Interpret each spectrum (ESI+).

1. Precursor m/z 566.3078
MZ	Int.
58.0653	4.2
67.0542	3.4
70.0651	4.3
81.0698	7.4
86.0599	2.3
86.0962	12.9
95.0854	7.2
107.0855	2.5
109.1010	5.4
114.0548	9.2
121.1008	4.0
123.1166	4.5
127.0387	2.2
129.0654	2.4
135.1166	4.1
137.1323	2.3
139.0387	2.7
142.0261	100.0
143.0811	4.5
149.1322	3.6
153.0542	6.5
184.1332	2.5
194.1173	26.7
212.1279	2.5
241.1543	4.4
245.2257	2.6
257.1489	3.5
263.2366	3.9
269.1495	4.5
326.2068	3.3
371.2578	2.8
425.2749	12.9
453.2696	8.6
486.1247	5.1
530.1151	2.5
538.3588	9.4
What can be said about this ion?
Likely formula C26H48NO10P ([M+H]+, ion C26H49NO10P+). Confidence 0.89. tR 311 s.
Fragment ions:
  194.1173: C11H16NO2+
  153.0542: C8H9O3+
  142.0261: C2H9NO4P+
  135.1166: C10H15+
  123.1166: C9H15+
  114.0548: C5H8NO2+
  109.1010: C8H13+
  95.0854: C7H11+
  86.0962: C5H12N+
  81.0698: C6H9+
  70.0651: C4H8N+
  58.0653: C3H8N+

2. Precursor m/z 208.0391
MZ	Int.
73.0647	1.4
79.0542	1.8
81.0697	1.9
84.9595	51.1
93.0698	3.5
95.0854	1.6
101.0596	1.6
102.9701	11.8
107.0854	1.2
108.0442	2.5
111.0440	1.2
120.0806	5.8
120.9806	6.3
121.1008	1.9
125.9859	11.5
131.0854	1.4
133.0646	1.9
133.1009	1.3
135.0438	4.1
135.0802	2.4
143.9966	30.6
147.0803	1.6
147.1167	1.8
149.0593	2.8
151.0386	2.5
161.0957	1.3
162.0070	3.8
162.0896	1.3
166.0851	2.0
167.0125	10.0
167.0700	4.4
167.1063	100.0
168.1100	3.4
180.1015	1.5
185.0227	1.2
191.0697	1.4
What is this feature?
Probably not a sample metabolite as such: calcium adduct ion, CaC7H10N3O2+. Confidence 0.53. tR 308 s.

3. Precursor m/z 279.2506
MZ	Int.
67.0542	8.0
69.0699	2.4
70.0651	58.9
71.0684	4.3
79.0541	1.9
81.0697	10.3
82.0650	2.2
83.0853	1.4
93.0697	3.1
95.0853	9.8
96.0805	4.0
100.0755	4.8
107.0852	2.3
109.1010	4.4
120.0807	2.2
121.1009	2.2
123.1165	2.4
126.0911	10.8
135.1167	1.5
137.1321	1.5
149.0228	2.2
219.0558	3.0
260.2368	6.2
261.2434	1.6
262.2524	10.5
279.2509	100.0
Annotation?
Fragments with one fitting formula: 70.0651 C4H8N+, 67.0542 C5H7+. Possible markers: 70.0651 (proline immonium). No formula scored well. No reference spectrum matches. tR 309 s.

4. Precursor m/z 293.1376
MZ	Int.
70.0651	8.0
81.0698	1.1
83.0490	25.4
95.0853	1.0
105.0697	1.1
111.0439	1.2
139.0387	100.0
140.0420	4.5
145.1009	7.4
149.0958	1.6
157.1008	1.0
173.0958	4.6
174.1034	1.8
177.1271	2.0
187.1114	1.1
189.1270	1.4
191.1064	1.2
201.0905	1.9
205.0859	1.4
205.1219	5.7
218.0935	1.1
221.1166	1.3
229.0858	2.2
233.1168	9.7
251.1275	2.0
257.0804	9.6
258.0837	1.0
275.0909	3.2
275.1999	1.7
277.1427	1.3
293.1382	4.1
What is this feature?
Likely formula C16H20O5 ([M+H]+, ion C16H21O5+). Confidence 0.83. tR 314 s.
Fragment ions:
  293.1382: precursor
  233.1168: C14H17O3+ (C2H4O2 lost)
  205.1219: C13H17O2+ (C3H4O3 lost)
  173.0958: C12H13O+
  145.1009: C11H13+
  139.0387: C7H7O3+
  83.0490: C5H7O+

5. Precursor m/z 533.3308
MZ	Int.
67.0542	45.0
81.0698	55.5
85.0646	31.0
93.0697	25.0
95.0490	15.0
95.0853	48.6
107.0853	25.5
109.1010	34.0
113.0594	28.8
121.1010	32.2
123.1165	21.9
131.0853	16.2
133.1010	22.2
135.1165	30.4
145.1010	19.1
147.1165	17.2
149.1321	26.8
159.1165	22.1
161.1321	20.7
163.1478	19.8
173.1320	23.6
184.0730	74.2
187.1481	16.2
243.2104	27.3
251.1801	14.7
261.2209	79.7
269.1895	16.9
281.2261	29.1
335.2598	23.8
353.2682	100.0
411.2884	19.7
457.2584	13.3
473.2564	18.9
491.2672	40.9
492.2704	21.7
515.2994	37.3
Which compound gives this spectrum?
Losses from the precursor: C6H12O6 to 353.2682. Fragments with one fitting formula: 173.1320 C13H17+, 163.1478 C12H19+, 161.1321 C12H17+, 159.1165 C12H15+, 149.1321 C11H17+, 147.1165 C11H15+, 145.1010 C11H13+, 135.1165 C10H15+, 133.1010 C10H13+, 131.0853 C10H11+, 123.1165 C9H15+, 113.0594 C6H9O2+, 109.1010 C8H13+, 107.0853 C8H11+, 95.0853 C7H11+, 95.0490 C6H7O+, 93.0697 C7H9+, 85.0646 C5H9O+, 81.0698 C6H9+, 67.0542 C5H7+. No formula scored well. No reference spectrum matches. tR 314 s.

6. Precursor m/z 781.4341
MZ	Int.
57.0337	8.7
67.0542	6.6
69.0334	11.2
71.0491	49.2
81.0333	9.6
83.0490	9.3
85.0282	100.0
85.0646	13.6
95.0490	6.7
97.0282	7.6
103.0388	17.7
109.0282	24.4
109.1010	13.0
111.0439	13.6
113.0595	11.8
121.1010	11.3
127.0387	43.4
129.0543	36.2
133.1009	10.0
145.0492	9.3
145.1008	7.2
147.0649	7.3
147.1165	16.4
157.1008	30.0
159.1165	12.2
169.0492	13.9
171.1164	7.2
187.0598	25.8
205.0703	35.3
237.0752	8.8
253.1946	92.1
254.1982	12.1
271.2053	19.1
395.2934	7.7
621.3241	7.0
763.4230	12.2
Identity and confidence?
Likely formula C41H64O14 ([M+H]+, ion C41H65O14+). Confidence 0.81. tR 310 s.
Fragment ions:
  763.4230: C41H63O13+ (H2O lost)
  621.3241: C33H49O11+
  395.2934: C27H39O2+
  271.2053: C19H27O+
  253.1946: C19H25+
  237.0752: C12H13O5+
  205.0703: C8H13O6+
  187.0598: C8H11O5+
  171.1164: C13H15+
  169.0492: C8H9O4+
  159.1165: C12H15+
  157.1008: C12H13+
  147.1165: C11H15+
  147.0649: C6H11O4+
  145.1008: C11H13+
  145.0492: C6H9O4+
  133.1009: C10H13+
  129.0543: C6H9O3+
  127.0387: C6H7O3+
  113.0595: C6H9O2+
  111.0439: C6H7O2+
  109.1010: C8H13+
  109.0282: C6H5O2+
  103.0388: C4H7O3+
  97.0282: C5H5O2+
  95.0490: C6H7O+
  85.0646: C5H9O+
  85.0282: C4H5O2+
  83.0490: C5H7O+
  81.0333: C5H5O+
  71.0491: C4H7O+
  69.0334: C4H5O+
  67.0542: C5H7+
  57.0337: C3H5O+

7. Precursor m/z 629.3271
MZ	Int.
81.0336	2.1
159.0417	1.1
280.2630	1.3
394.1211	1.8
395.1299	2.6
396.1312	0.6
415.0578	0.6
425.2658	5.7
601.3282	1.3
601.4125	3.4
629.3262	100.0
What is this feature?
Best ion formula, uncertain: C33H50NaO10+. Confidence 0.65. tR 319 s.
Fragment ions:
  629.3262: precursor
  425.2658: C25H38NaO4+
  395.1299: C17H24NaO9+
  159.0417: C8H8NaO2+
  81.0336: C5H5O+

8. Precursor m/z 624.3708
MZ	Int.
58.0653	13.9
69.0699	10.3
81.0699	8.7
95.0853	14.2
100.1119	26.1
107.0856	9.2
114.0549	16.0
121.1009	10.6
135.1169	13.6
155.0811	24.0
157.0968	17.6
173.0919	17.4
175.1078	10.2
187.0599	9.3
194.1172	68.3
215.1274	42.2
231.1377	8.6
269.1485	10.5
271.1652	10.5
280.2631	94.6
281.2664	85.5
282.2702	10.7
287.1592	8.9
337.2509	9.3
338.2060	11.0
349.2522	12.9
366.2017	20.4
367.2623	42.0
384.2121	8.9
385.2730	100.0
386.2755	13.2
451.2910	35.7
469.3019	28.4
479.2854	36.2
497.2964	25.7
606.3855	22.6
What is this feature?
Fragments with one fitting formula: 173.0919 C7H13N2O3+, 157.0968 C7H13N2O2+, 155.0811 C7H11N2O2+, 135.1169 C10H15+, 114.0549 C5H8NO2+, 107.0856 C8H11+, 100.1119 C6H14N+, 95.0853 C7H11+, 81.0699 C6H9+, 69.0699 C5H9+, 58.0653 C3H8N+. No formula scored well. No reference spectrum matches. tR 319 s.

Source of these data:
Sample origin: Alternaria
Acquired on: Q Exactive
Sample: extract: ethyl acetate; time: 3 weeks; material: fungal culture extract; method: C18 reverse phase, positive ESI, Q Exactive
Title: Chemical and Genetic Fungal Diversity
Tags: LCMS, ALTERNARIA
